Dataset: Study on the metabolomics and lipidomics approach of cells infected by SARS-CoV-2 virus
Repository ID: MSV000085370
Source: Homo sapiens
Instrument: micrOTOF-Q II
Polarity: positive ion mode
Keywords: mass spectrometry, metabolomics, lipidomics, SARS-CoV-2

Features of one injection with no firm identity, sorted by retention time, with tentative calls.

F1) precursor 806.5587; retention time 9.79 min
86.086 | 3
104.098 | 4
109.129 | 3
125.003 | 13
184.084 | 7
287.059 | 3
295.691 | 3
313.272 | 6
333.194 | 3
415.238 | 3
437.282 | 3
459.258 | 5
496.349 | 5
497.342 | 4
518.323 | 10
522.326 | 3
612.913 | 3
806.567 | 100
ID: C46H81NO8P+; most likely C46H80NO8P as [M+H]+. No structure assigned. This scan alone may not settle the call. Confidence 0.75.
Peak assignments: 313.272 = C19H37O3+; 437.282 = C32H37O+; 518.323 = C26H49NO7P+; 806.567 = precursor

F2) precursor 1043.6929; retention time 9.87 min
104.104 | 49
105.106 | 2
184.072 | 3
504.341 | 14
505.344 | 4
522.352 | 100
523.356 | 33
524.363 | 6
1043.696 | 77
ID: Ion formula C52H105N2O14P2+; adduct and structure open. Much of the strong signal is not assigned to this ion.

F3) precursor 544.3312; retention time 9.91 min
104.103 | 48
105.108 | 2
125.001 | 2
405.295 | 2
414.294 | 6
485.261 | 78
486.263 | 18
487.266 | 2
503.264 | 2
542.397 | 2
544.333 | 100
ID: A weak lead: LPC 18:1, C26H52NO7P, [M+Na]+. This ion alone may not settle the call. Confidence 0.54.
Peak assignments: 485.261 = C23H43NaO7P+ loss of C3H9N; 544.333 = precursor

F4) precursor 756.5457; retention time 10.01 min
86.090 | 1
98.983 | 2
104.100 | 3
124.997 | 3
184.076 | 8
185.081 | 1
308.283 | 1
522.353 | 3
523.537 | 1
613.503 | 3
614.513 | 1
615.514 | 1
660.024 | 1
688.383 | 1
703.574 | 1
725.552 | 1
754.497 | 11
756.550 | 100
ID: Ion formula C42H79NO8P+; adduct and structure open.

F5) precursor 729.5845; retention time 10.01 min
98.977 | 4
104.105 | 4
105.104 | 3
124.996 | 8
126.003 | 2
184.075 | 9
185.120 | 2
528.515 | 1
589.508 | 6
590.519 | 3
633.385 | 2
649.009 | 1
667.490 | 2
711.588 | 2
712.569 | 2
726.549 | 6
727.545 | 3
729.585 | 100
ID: Likely the lipid SM 36:2;O2 (C41H81N2O6P, [M+H]+).

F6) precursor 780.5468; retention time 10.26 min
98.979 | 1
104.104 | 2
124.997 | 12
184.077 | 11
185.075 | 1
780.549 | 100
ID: Tentative composition C44H79NO8P+. The call may need more than this one scan.

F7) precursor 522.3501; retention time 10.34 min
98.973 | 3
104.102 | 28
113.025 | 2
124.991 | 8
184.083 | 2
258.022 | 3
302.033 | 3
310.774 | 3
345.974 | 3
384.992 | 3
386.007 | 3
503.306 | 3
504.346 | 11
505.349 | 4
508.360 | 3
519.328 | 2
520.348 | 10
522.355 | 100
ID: Tentative composition C26H53NO7P+.

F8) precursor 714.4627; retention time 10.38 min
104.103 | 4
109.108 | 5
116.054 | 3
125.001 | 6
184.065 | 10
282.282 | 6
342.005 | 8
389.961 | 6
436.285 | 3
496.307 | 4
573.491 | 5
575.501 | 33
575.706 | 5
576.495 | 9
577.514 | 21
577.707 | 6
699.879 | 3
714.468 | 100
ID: A weak lead: PS 32:2, C38H70NO10P, [M+H-H2O]+. Confidence 0.58.
Peak assignments: 575.501 = C37H67O4+; 576.495 = C36H66NO4+; 577.514 = C37H69O4+; 714.468 = precursor

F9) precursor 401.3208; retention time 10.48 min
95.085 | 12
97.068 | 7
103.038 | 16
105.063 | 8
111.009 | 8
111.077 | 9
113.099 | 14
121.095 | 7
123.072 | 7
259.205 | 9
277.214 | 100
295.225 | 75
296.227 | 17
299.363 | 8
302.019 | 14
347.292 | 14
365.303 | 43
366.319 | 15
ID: Mass differences fit 3 H2O to 347.292. Small ions: 103.038 C4H7O3+, 95.085 C7H11+. No confident formula. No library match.

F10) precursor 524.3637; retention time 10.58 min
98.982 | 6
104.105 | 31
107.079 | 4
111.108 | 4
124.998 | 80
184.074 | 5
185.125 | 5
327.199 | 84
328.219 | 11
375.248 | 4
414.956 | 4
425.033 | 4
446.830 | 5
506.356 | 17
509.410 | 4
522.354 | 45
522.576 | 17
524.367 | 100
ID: Ion formula C26H55NO7P+; adduct and structure open.

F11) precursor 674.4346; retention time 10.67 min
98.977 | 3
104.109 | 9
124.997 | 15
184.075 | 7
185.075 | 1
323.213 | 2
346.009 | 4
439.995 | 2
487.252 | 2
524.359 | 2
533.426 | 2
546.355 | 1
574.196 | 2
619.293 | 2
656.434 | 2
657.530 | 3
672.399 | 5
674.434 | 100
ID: Tentative composition C35H65NO9P+.

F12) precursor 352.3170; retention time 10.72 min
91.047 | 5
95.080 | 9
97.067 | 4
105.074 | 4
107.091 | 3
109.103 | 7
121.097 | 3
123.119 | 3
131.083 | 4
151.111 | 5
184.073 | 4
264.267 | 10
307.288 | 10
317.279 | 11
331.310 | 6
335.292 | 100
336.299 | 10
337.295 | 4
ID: Tentative composition C22H42NO2+. Confidence 0.84.
Peak assignments: 151.111 = C10H15O+; 264.267 = C18H34N+ loss of C4H8O2; 335.292 = C22H39O2+ loss of NH3

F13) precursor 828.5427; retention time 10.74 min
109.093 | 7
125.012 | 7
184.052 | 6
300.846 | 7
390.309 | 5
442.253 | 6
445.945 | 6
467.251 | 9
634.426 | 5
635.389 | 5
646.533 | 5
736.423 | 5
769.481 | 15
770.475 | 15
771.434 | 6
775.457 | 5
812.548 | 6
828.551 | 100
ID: Ion formula C46H80NNaO8P+; adduct and structure open. This ion alone may not settle the call.

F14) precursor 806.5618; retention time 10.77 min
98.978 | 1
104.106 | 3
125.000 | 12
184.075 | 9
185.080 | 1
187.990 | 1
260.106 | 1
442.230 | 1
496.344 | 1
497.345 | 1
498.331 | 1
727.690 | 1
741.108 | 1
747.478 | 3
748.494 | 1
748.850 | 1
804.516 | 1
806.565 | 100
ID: C46H81NO8P+; most likely C46H80NO8P as [M+H]+. No structure assigned. Class: Glycerophospholipids. Confidence 0.82.
Peak assignments: 104.106 = C5H14NO+; 125.000 = C2H6O4P+; 184.075 = C12H10NO+; 260.106 = C18H14NO+; 498.331 = C27H49NO5P+; 806.565 = precursor

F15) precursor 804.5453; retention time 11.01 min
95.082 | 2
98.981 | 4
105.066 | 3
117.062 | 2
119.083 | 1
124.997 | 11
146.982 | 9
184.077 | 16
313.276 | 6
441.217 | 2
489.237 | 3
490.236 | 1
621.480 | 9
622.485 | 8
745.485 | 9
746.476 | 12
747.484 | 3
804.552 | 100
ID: Tentative composition C44H80NNaO8P+. Class: Glycerophospholipids. Confidence 0.82.
Peak assignments: 146.982 = C2H5NaO4P+; 313.276 = C22H35N+•; 489.237 = C25H39NaO6P+; 746.476 = C41H72NaO8P+•; 747.484 = C41H73NaO8P+ loss of C3H7N; 804.552 = precursor

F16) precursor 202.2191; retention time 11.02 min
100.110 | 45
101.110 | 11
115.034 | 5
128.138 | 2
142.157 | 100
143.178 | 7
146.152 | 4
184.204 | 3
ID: No confident formula. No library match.

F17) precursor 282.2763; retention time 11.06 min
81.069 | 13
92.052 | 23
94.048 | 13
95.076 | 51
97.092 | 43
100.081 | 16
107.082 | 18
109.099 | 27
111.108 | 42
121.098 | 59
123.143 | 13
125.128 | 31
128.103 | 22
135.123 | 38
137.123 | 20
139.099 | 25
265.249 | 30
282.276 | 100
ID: Tentative composition C18H36NO+. Much of the strong signal is not assigned to this ion.

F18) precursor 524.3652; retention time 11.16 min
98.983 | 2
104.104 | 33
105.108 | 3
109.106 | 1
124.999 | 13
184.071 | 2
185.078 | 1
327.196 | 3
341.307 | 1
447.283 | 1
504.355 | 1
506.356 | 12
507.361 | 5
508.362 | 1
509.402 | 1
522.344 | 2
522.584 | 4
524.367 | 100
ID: Ion formula C26H55NO7P+; adduct and structure open.

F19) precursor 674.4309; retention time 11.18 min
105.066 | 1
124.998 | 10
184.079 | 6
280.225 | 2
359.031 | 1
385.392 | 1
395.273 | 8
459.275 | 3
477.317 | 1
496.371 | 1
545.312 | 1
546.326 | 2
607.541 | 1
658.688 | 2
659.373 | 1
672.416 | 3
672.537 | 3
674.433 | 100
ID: Tentative composition C35H65NO9P+. This scan alone may not settle the call.

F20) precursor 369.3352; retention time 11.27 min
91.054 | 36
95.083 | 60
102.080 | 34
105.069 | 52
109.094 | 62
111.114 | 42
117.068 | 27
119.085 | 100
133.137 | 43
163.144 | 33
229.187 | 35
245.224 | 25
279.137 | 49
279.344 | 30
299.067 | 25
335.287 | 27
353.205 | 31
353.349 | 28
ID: Small ions: 119.085 C9H11+, 105.069 C8H9+, 91.054 C7H7+. Commonly read as 91.054 (benzyl or tropylium), though other structures fit. No confident formula. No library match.

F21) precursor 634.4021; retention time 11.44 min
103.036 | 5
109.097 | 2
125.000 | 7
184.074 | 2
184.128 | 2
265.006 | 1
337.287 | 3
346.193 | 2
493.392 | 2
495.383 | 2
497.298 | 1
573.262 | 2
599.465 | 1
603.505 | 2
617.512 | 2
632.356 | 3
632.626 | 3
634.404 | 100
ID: Tentative composition C32H61NO9P+.

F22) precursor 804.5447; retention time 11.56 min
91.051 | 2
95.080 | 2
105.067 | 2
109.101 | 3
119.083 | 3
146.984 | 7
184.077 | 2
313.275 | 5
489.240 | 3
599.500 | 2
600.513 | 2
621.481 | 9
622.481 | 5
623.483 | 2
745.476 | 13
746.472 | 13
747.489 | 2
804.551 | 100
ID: C44H80NNaO8P+; most likely C44H80NO8P as [M+Na]+. No structure assigned. Class: Glycerophospholipids. Confidence 0.93.
Peak assignments: 109.101 = C8H13+; 146.984 = C4H4O4P+; 313.275 = C22H35N+•; 745.476 = C41H71NaO8P+ loss of C3H9N; 746.472 = C40H70NNaO8P+ loss of C4H10; 747.489 = C41H73NaO8P+ loss of C3H7N; 804.551 = precursor

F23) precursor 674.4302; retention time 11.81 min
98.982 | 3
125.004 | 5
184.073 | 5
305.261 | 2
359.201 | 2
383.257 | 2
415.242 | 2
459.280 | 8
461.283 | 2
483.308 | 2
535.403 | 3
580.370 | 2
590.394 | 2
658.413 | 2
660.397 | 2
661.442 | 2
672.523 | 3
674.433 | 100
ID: Tentative composition C35H65NO9P+. This scan alone may not settle the call.

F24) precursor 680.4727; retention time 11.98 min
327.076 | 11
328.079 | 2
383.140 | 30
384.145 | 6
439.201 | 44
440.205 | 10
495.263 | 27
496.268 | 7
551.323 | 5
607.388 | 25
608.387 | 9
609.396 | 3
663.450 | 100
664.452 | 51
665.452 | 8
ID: Likely Tris(2,4-di-tert-butylphenyl)phosphate, CC(C)(C)c1ccc(OP(=O)(Oc2ccc(C(C)(C)C)cc2C(C)(C)C)Oc2ccc(C(C)(C)C)cc2C(C)(C)C)c(C(C)(C)C)c1 (C42H63O4P, [M+NH4]+). Class: Organic phosphoric acids and derivatives. Confidence 0.83.
Peak assignments: 383.140 = C22H24O4P+; 439.201 = C26H32O4P+; 495.263 = C30H40O4P+; 551.323 = C34H48O4P+; 607.388 = C38H56O4P+ loss of C4H11N; 663.450 = C42H64O4P+ loss of NH3
Possible structures for C42H63O4P [M+NH4]+ (probability): Tris(2,4-di-tert-butylphenyl)phosphate, CC(C)(C)c1ccc(OP(=O)(Oc2ccc(C(C)(C)C)cc2C(C)(C)C)Oc2ccc(C(C)(C)C)cc2C(C)(C)C)c(C(C)(C)C)c1, p=0.83; other, p=0.17

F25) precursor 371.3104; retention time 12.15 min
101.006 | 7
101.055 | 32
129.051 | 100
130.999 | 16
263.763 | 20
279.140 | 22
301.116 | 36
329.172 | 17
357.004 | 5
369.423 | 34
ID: Tentative composition C22H43O4+. This scan alone may not settle the call. Much of the strong signal is not assigned to this ion.
